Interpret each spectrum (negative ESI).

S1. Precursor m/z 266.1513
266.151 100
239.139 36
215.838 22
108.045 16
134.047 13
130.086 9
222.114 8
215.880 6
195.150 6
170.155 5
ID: Tentatively Carbuterol, CC(C)(C)NCC(O)c1ccc(O)c(NC(N)=O)c1 (C13H21N3O3, [M-H]-). (p = 0.53). Eluted at 325 s. Energy setting: 40.
Annotated peaks: 266.151 precursor | 239.139 C12H19N2O3- loss of HCN | 195.150 C11H19N2O- loss of C2HNO2 | 170.155 C10H20NO- loss of C3N2O2 | 130.086 C6H12NO2- | 108.045 C6H6NO-

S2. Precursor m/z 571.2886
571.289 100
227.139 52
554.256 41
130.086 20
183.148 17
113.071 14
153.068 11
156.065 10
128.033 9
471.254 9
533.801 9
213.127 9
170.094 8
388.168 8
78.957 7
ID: Neutral losses: NH3 to 554.256. Low-mass fragments fit 113.071 C5H9N2O-. Eluted at 326 s. Energy setting: 40.

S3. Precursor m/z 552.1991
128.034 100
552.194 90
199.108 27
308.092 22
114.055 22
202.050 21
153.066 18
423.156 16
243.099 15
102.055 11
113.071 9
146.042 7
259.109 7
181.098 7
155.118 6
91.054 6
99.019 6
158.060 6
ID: Neutral losses: C5H7NO3 to 423.156. Low-mass fragments fit 128.034 C5H6NO3-, 114.055 C5H8NO2-, 102.055 C4H8NO2-, 91.054 C7H7-. Eluted at 325 s. Energy setting: 40.
